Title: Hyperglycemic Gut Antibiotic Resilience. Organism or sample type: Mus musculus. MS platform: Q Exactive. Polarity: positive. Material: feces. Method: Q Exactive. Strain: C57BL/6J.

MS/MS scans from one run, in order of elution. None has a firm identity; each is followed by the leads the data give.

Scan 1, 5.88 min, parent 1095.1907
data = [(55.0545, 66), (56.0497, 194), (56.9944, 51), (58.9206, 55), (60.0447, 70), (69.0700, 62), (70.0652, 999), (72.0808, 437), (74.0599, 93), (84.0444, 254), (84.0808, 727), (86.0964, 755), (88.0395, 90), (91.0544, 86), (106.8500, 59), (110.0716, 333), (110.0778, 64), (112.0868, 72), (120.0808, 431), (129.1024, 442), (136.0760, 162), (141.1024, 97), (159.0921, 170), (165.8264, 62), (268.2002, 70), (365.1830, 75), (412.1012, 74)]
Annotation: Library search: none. No formula scored well. Fragments with one fitting formula: 159.0921 C10H11N2+, 141.1024 C7H13N2O+, 136.0760 C8H10NO+, 129.1024 C6H13N2O+, 120.0808 C8H10N+, 112.0868 C5H10N3+, 91.0544 C7H7+, 88.0395 C3H6NO2+, 86.0964 C5H12N+, 84.0808 C5H10N+, 84.0444 C4H6NO+, 74.0599 C3H8NO+, 72.0808 C4H10N+, 70.0652 C4H8N+, 69.0700 C5H9+, 60.0447 C2H6NO+, 56.0497 C3H6N+, 55.0545 C4H7+.

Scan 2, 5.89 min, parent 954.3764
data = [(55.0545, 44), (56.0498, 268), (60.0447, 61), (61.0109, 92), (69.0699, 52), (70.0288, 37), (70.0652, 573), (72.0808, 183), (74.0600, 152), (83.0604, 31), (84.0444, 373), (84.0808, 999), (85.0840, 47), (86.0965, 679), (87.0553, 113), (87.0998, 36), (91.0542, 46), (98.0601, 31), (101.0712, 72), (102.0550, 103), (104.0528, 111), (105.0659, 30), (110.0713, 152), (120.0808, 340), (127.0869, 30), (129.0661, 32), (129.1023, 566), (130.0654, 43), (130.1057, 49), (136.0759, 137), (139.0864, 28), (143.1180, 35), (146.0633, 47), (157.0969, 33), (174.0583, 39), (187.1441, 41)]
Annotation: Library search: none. No formula scored well. Fragments with one fitting formula: 136.0759 C8H10NO+, 129.1023 C6H13N2O+, 120.0808 C8H10N+, 110.0713 C5H8N3+, 102.0550 C4H8NO2+, 101.0712 C4H9N2O+, 87.0553 C3H7N2O+, 86.0965 C5H12N+, 84.0808 C5H10N+, 84.0444 C4H6NO+, 74.0600 C3H8NO+, 72.0808 C4H10N+, 70.0652 C4H8N+, 69.0699 C5H9+, 60.0447 C2H6NO+, 56.0498 C3H6N+.

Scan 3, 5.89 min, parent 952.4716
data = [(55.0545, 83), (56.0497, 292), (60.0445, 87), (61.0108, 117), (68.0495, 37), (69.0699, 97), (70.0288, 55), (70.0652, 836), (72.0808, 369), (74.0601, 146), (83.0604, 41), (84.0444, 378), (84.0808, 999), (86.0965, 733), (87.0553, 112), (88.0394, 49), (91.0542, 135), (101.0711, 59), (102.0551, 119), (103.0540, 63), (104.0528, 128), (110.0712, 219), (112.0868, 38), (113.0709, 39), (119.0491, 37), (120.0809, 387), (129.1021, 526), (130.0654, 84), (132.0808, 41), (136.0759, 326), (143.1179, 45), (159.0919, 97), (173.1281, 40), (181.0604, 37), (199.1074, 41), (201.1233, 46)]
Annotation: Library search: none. No formula scored well. Fragments with one fitting formula: 159.0919 C10H11N2+, 136.0759 C8H10NO+, 130.0654 C9H8N+, 129.1021 C6H13N2O+, 120.0809 C8H10N+, 110.0712 C5H8N3+, 103.0540 C8H7+, 102.0551 C4H8NO2+, 101.0711 C4H9N2O+, 91.0542 C7H7+, 87.0553 C3H7N2O+, 86.0965 C5H12N+, 84.0808 C5H10N+, 84.0444 C4H6NO+, 74.0601 C3H8NO+, 72.0808 C4H10N+, 70.0652 C4H8N+, 70.0288 C3H4NO+, 69.0699 C5H9+, 60.0445 C2H6NO+, 56.0497 C3H6N+, 55.0545 C4H7+.

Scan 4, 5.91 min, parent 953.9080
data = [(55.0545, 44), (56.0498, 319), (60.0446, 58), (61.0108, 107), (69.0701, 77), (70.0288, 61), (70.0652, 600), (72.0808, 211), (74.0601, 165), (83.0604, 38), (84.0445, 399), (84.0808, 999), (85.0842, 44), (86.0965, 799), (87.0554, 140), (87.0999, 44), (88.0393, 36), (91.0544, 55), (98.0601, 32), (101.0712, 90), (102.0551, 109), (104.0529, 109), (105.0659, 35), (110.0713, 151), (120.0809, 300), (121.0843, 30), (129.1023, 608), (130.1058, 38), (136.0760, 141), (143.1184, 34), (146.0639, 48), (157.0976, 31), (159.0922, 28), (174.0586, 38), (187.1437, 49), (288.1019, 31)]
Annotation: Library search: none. No formula scored well. Fragments with one fitting formula: 136.0760 C8H10NO+, 129.1023 C6H13N2O+, 120.0809 C8H10N+, 110.0713 C5H8N3+, 102.0551 C4H8NO2+, 101.0712 C4H9N2O+, 91.0544 C7H7+, 87.0554 C3H7N2O+, 86.0965 C5H12N+, 84.0808 C5H10N+, 84.0445 C4H6NO+, 74.0601 C3H8NO+, 72.0808 C4H10N+, 70.0652 C4H8N+, 70.0288 C3H4NO+, 69.0701 C5H9+, 60.0446 C2H6NO+, 56.0498 C3H6N+.

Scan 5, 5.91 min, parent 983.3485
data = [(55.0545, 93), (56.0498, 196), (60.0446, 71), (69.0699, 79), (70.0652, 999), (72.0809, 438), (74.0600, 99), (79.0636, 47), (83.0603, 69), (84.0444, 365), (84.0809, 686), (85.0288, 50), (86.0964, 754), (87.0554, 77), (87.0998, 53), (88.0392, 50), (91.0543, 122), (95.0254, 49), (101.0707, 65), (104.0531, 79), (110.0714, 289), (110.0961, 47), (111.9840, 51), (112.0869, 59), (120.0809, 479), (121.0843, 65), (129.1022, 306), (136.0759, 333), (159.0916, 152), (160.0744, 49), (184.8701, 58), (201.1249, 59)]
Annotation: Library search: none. No formula scored well. Fragments with one fitting formula: 159.0916 C10H11N2+, 136.0759 C8H10NO+, 129.1022 C6H13N2O+, 120.0809 C8H10N+, 112.0869 C5H10N3+, 110.0714 C5H8N3+, 101.0707 C4H9N2O+, 91.0543 C7H7+, 88.0392 C3H6NO2+, 87.0554 C3H7N2O+, 86.0964 C5H12N+, 85.0288 C4H5O2+, 84.0809 C5H10N+, 84.0444 C4H6NO+, 83.0603 C4H7N2+, 74.0600 C3H8NO+, 72.0809 C4H10N+, 70.0652 C4H8N+, 69.0699 C5H9+, 60.0446 C2H6NO+, 56.0498 C3H6N+, 55.0545 C4H7+.

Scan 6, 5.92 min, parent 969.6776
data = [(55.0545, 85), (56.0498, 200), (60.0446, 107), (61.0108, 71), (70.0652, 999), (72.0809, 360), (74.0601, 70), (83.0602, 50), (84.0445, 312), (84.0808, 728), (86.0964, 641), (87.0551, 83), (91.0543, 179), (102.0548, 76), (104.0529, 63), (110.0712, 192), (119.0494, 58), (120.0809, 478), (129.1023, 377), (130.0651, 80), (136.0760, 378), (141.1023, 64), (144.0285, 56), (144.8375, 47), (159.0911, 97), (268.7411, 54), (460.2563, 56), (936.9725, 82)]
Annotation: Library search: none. No formula scored well. Fragments with one fitting formula: 159.0911 C10H11N2+, 141.1023 C7H13N2O+, 136.0760 C8H10NO+, 130.0651 C9H8N+, 129.1023 C6H13N2O+, 120.0809 C8H10N+, 110.0712 C5H8N3+, 102.0548 C4H8NO2+, 91.0543 C7H7+, 87.0551 C3H7N2O+, 86.0964 C5H12N+, 84.0808 C5H10N+, 84.0445 C4H6NO+, 83.0602 C4H7N2+, 74.0601 C3H8NO+, 72.0809 C4H10N+, 70.0652 C4H8N+, 60.0446 C2H6NO+, 56.0498 C3H6N+, 55.0545 C4H7+.

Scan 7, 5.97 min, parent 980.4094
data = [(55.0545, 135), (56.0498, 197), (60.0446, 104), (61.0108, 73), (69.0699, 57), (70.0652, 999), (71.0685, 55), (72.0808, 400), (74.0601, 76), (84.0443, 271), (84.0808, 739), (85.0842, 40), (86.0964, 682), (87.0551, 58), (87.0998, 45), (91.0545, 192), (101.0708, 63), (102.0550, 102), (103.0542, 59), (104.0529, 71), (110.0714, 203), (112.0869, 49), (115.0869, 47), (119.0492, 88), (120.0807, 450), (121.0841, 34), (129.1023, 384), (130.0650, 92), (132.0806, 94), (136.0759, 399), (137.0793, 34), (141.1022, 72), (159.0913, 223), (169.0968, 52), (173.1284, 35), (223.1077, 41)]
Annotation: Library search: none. No formula scored well. Fragments with one fitting formula: 159.0913 C10H11N2+, 141.1022 C7H13N2O+, 136.0759 C8H10NO+, 132.0806 C9H10N+, 130.0650 C9H8N+, 129.1023 C6H13N2O+, 120.0807 C8H10N+, 110.0714 C5H8N3+, 103.0542 C8H7+, 102.0550 C4H8NO2+, 101.0708 C4H9N2O+, 91.0545 C7H7+, 87.0551 C3H7N2O+, 86.0964 C5H12N+, 84.0808 C5H10N+, 84.0443 C4H6NO+, 74.0601 C3H8NO+, 72.0808 C4H10N+, 70.0652 C4H8N+, 69.0699 C5H9+, 60.0446 C2H6NO+, 56.0498 C3H6N+, 55.0545 C4H7+.

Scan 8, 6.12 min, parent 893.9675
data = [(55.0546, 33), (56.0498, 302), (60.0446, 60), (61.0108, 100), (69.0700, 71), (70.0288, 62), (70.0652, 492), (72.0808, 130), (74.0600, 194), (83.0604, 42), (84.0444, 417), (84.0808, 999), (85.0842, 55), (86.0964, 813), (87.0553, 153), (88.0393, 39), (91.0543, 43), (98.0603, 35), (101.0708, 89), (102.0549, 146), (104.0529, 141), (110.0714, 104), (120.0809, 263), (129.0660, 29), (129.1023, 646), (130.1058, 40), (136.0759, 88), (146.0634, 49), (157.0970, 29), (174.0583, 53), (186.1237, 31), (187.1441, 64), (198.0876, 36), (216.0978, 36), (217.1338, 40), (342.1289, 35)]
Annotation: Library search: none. No formula scored well. Fragments with one fitting formula: 136.0759 C8H10NO+, 129.1023 C6H13N2O+, 120.0809 C8H10N+, 110.0714 C5H8N3+, 102.0549 C4H8NO2+, 101.0708 C4H9N2O+, 87.0553 C3H7N2O+, 86.0964 C5H12N+, 84.0808 C5H10N+, 84.0444 C4H6NO+, 74.0600 C3H8NO+, 72.0808 C4H10N+, 70.0652 C4H8N+, 70.0288 C3H4NO+, 69.0700 C5H9+, 60.0446 C2H6NO+, 56.0498 C3H6N+.

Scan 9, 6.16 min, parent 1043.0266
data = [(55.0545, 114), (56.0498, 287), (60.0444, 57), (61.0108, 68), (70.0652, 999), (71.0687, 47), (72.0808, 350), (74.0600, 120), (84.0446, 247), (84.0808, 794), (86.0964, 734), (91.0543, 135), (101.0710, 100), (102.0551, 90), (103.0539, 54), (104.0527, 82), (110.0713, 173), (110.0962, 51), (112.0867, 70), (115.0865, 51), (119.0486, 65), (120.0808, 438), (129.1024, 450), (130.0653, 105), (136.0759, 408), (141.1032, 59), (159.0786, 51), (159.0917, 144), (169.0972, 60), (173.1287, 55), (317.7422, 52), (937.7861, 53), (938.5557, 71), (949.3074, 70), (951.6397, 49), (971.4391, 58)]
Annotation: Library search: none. No formula scored well. Fragments with one fitting formula: 173.1287 C8H17N2O2+, 169.0972 C8H13N2O2+, 159.0917 C10H11N2+, 136.0759 C8H10NO+, 130.0653 C9H8N+, 129.1024 C6H13N2O+, 120.0808 C8H10N+, 115.0865 C5H11N2O+, 112.0867 C5H10N3+, 110.0962 C7H12N+, 110.0713 C5H8N3+, 103.0539 C8H7+, 102.0551 C4H8NO2+, 101.0710 C4H9N2O+, 91.0543 C7H7+, 86.0964 C5H12N+, 84.0808 C5H10N+, 84.0446 C4H6NO+, 74.0600 C3H8NO+, 72.0808 C4H10N+, 70.0652 C4H8N+, 60.0444 C2H6NO+, 56.0498 C3H6N+, 55.0545 C4H7+.

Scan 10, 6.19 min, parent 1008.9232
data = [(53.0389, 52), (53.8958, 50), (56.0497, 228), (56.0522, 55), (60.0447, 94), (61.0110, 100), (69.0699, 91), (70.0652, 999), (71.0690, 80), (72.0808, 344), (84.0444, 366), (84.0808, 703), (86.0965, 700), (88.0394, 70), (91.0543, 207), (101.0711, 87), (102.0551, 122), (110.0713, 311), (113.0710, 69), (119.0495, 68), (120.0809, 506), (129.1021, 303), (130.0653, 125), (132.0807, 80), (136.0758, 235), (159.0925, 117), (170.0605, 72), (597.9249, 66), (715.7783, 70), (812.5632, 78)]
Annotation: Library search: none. No formula scored well. Fragments with one fitting formula: 136.0758 C8H10NO+, 132.0807 C9H10N+, 130.0653 C9H8N+, 129.1021 C6H13N2O+, 120.0809 C8H10N+, 113.0710 C5H9N2O+, 110.0713 C5H8N3+, 102.0551 C4H8NO2+, 101.0711 C4H9N2O+, 91.0543 C7H7+, 88.0394 C3H6NO2+, 86.0965 C5H12N+, 84.0808 C5H10N+, 84.0444 C4H6NO+, 72.0808 C4H10N+, 70.0652 C4H8N+, 69.0699 C5H9+, 60.0447 C2H6NO+, 56.0497 C3H6N+, 53.0389 C4H5+.

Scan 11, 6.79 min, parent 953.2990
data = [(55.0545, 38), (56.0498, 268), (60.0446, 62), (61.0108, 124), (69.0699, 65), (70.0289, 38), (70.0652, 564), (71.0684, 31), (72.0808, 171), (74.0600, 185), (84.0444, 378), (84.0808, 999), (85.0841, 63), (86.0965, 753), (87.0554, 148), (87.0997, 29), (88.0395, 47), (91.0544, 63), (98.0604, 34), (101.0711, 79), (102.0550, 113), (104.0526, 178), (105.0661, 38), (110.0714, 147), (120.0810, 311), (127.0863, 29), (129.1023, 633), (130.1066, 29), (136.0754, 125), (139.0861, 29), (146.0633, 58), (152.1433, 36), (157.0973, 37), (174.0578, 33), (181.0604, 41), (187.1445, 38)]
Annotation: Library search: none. No formula scored well. Fragments with one fitting formula: 129.1023 C6H13N2O+, 120.0810 C8H10N+, 110.0714 C5H8N3+, 102.0550 C4H8NO2+, 101.0711 C4H9N2O+, 91.0544 C7H7+, 87.0554 C3H7N2O+, 86.0965 C5H12N+, 84.0808 C5H10N+, 84.0444 C4H6NO+, 74.0600 C3H8NO+, 72.0808 C4H10N+, 70.0652 C4H8N+, 69.0699 C5H9+, 60.0446 C2H6NO+, 56.0498 C3H6N+.

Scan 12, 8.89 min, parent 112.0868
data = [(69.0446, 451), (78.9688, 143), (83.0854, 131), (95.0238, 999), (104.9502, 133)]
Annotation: Ion formula C5H10N3+; adduct and structure open. A better scan would help confirm this.
